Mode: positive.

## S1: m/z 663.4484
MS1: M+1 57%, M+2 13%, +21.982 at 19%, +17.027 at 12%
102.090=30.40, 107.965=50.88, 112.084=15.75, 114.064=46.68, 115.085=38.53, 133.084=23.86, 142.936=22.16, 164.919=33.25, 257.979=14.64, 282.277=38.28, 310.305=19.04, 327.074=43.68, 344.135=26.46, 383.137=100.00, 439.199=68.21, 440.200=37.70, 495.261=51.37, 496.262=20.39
The ion is C42H64O4P+. Much of the strong signal is not assigned to this ion. Observed at 4.4 min. CE 51.

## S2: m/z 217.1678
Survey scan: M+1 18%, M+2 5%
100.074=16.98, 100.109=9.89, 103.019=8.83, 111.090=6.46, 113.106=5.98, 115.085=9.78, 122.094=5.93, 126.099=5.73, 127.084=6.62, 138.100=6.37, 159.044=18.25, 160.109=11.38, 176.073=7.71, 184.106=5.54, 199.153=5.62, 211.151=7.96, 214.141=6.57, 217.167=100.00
Fragments with one fitting formula: 113.106 C6H13N2+. No confident formula. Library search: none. Observed at 4.5 min. CE 15.

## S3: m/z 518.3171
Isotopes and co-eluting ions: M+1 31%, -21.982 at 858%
104.106=63.77 [C5H14NO+], 105.109=3.26, 113.106=4.08, 115.085=3.64, 124.998=18.03, 127.085=3.31, 135.008=3.58, 141.101=3.88, 143.080=3.05, 146.979=8.63, 166.060=3.70, 184.071=100.00, 185.074=5.30, 221.018=3.51, 238.108=3.57, 266.102=3.85, 313.269=3.67
The ion is C24H50NNaO7P+. Class: Glycerophospholipids. A better scan would help confirm this. Observed at 4.5 min. CE 39.

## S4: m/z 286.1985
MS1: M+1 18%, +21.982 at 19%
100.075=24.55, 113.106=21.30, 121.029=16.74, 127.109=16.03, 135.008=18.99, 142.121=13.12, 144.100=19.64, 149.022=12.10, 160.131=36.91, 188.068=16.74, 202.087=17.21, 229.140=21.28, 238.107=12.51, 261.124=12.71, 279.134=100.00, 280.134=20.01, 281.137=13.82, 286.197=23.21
Fragments with one fitting formula: 113.106 C6H13N2+. No confident formula. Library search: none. Observed at 4.5 min. CE 20.

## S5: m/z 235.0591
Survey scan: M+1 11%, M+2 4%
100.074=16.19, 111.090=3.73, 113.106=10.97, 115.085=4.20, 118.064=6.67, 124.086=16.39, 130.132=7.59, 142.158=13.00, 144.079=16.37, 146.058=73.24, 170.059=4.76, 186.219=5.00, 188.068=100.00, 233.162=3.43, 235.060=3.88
Fragments with one fitting formula: 124.086 C6H10N3+. No confident formula. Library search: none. Observed at 4.7 min. CE 16.

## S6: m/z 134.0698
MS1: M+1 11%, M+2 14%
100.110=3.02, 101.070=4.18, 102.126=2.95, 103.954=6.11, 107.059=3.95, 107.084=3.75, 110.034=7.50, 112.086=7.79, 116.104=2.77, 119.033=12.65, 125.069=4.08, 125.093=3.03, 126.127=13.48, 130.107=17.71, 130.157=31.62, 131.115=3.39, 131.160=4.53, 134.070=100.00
Losses from the precursor: HCN to 107.059. Fragments with one fitting formula: 107.059 C6H7N2+. No confident formula. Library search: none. Observed at 4.3 min. CE 8.

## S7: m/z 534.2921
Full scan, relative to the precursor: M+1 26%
104.105=60.60 [C5H14NO+], 105.109=5.67, 113.105=8.28, 115.085=3.23, 124.998=17.66, 143.078=5.57, 166.061=5.15, 184.071=100.00, 185.075=4.49, 238.107=4.73, 239.108=3.21, 266.102=3.04, 282.277=3.38
A weak lead: LPC 16:0, C24H50NO7P, [M+K]+. Observed at 4.8 min. CE 40.

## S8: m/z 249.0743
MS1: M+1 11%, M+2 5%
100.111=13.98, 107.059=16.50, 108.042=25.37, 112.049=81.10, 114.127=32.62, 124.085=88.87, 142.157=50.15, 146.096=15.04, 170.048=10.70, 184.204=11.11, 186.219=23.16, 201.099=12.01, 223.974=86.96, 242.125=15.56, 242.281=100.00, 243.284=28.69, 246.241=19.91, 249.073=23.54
Fragments with one fitting formula: 124.085 C6H10N3+, 112.049 C4H6N3O+, 107.059 C6H7N2+, 100.111 C6H14N+. No confident formula. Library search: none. Observed at 4.3 min. CE 17.

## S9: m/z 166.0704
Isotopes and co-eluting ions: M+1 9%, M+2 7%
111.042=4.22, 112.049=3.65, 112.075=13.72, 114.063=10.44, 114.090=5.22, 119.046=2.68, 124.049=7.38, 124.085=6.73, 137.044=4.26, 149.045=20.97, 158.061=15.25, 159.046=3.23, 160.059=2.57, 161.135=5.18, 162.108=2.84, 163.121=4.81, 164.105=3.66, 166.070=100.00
Best ion formula, uncertain: C6H8N5O+. A better scan would help confirm this. Observed at 4.3 min. CE 11.

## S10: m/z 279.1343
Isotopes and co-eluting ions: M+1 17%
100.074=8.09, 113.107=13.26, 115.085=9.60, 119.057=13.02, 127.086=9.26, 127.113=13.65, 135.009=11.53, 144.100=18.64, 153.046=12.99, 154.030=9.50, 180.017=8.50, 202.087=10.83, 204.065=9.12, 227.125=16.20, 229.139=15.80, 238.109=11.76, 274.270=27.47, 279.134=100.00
Fragments with one fitting formula: 127.086 C6H11N2O+, 113.107 C6H13N2+. No confident formula. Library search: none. Observed at 4.7 min. CE 20.

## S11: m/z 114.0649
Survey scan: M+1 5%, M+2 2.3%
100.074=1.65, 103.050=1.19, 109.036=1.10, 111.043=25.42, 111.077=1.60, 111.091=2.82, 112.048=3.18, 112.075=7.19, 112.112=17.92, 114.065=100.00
No confident formula. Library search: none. Observed at 4.6 min. CE 7.

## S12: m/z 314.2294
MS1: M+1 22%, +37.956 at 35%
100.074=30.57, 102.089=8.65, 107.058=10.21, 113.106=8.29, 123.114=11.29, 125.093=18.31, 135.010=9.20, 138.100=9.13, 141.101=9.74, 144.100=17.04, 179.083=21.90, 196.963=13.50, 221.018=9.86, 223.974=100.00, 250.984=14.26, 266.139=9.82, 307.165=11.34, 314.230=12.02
The ion is C17H32NO4+. A better scan would help confirm this. Much of the strong signal is not assigned to this ion. Observed at 4.2 min. CE 23.

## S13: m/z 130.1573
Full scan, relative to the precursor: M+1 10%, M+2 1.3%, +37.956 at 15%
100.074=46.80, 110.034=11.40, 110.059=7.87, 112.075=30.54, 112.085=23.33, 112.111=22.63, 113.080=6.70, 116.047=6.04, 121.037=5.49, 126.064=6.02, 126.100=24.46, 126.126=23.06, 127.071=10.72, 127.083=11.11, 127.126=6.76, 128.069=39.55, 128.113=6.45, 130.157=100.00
No confident formula. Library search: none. Observed at 4.4 min. CE 8.

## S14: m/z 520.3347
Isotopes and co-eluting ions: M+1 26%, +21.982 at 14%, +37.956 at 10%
104.106=49.51 [C5H14NO+], 112.894=6.09, 113.106=8.71, 115.085=5.76, 124.998=12.03 [C2H6O4P+], 143.079=3.40, 166.062=3.54, 184.071=100.00 [C5H15NO4P+], 185.075=4.66, 238.107=3.13, 266.102=3.83
Ion C26H51NO7P+, likely [M+H]+ of C26H50NO7P; structure open. Class: Glycerophospholipids. A better scan would help confirm this. Observed at 4.7 min. CE 39.

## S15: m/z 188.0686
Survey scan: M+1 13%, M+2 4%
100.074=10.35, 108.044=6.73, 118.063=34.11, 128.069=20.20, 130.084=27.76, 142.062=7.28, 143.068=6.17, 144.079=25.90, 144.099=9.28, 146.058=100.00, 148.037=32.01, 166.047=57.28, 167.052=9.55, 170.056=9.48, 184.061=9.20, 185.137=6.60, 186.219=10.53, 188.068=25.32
Best ion formula, uncertain: C11H10NO2+. Observed at 4.6 min. CE 13.

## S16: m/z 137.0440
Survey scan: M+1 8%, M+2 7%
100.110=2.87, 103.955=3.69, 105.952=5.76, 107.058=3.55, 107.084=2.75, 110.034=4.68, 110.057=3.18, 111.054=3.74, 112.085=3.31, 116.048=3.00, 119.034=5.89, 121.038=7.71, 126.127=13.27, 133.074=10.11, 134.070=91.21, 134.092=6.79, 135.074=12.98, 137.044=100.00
Best ion formula, uncertain: C5H5N4O+. The call may need more than this one scan. Much of the strong signal is not assigned to this ion. Observed at 4.4 min. CE 8.5.

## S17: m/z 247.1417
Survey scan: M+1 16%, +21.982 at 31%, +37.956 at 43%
113.105=4.97, 114.127=6.32, 115.084=5.99, 118.063=14.78 [C8H8N+], 124.086=10.57, 142.158=7.59, 144.079=20.43 [C10H10N+], 145.084=3.31, 146.058=97.46 [C9H8NO+], 147.061=5.01, 170.057=10.41, 186.221=4.78, 188.068=100.00 [C11H10NO2+ loss of C3H9N], 189.072=14.06, 224.118=3.50, 241.146=9.06, 242.282=21.14, 243.284=3.76
The ion is C14H19N2O2+. Class: Carboxylic acids and derivatives. A better scan would help confirm this. Observed at 4.7 min. CE 17.

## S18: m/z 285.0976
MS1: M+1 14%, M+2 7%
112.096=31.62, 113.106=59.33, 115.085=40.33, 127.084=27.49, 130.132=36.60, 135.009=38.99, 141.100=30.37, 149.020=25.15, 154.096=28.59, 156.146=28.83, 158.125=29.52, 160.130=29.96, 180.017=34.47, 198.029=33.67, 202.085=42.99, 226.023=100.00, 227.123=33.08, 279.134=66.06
Best ion formula, uncertain: C14H18KN2O2+. Another ion of the same compound would help confirm this. Much of the strong signal is not assigned to this ion. Observed at 4.7 min. CE 20.

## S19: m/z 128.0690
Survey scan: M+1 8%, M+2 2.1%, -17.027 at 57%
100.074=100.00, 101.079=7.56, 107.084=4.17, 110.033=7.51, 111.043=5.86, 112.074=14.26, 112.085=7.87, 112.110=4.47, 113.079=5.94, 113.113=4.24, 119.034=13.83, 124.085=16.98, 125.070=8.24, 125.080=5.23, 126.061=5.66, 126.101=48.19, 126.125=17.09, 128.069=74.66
Best ion formula, uncertain: C6H10NO2+. The call may need more than this one scan. Observed at 4.3 min. CE 8.

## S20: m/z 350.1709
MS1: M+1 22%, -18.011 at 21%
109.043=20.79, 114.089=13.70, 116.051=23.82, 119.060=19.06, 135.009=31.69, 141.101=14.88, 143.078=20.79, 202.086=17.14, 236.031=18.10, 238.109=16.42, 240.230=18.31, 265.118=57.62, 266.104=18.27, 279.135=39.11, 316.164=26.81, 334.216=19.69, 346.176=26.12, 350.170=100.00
Fragments with one fitting formula: 141.101 C7H13N2O+, 119.060 C7H7N2+. No confident formula. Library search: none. Observed at 4.4 min. CE 26.

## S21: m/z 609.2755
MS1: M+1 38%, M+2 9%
104.106=24.19 [C5H14NO+], 111.090=15.99 [C6H11N2+], 112.894=60.25, 113.106=62.79 [C6H13N2+], 114.892=23.24, 115.085=34.08 [C5H11N2O+], 127.085=15.91 [C6H11N2O+], 129.100=15.92, 130.131=23.03, 141.100=32.20 [C7H13N2O+], 143.080=41.97 [C6H11N2O2+], 158.125=14.34, 174.089=53.52 [C11H12NO+], 195.062=100.00 [C10H11O4+], 238.108=35.18 [C15H14N2O+•], 266.104=22.92 [C16H14N2O2+•], 281.150=21.75 [C19H21O2+], 310.308=14.32
Tentatively Reserpine, COC(=O)C1C2CC3c4[nH]c5cc(OC)ccc5c4CCN3CC2CC(OC(=O)c2cc(OC)c(OC)c(OC)c2)C1OC (C33H40N2O9, [M+H]+). Observed at 4.7 min. CE 46.
Structure candidates for C33H40N2O9 [M+H]+, most likely first: Reserpine, COC(=O)C1C2CC3c4[nH]c5cc(OC)ccc5c4CCN3CC2CC(OC(=O)c2cc(OC)c(OC)c(OC)c2)C1OC, p=61% | Methoserpidine, COC(=O)C1C2CC3c4[nH]c5ccc(OC)cc5c4CCN3CC2CC(OC(=O)c2cc(OC)c(OC)c(OC)c2)C1OC, p=18% | none of these, p=21%

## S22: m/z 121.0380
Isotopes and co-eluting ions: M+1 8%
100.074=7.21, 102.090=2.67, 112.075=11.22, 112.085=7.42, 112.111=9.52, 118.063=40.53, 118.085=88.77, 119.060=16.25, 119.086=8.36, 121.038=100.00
No confident formula. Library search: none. Observed at 4.6 min. CE 7.

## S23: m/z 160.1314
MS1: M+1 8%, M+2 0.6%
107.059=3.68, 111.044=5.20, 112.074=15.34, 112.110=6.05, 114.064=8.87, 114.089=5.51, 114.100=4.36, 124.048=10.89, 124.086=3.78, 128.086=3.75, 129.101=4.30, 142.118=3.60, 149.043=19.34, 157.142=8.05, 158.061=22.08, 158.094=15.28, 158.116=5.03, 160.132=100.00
The ion is C8H18NO2+. A better scan would help confirm this. Observed at 4.3 min. CE 10.

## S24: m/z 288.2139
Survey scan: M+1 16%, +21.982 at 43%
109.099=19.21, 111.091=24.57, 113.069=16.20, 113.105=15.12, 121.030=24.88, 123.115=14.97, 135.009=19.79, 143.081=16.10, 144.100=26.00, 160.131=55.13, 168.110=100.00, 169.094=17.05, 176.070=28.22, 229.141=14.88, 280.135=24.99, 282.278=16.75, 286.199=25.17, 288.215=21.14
Best ion formula, uncertain: C15H30NO4+. A better scan would help confirm this. Much of the strong signal is not assigned to this ion. Observed at 4.5 min. CE 21.

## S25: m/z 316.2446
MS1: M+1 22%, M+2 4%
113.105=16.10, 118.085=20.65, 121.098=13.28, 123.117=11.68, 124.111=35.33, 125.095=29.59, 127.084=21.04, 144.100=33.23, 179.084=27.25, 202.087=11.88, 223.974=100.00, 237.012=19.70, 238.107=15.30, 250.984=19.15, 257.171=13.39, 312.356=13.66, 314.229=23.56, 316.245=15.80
Best ion formula, uncertain: C17H34NO4+. A better scan would help confirm this. Much of the strong signal is not assigned to this ion. Observed at 4.4 min. CE 23.

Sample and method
Species: Homo sapiens
Acquired on: Agilent 6550 QTOF
Material: follicular fluid
Clinical group: unexplained infertility
Method: HILIC positive mode
Run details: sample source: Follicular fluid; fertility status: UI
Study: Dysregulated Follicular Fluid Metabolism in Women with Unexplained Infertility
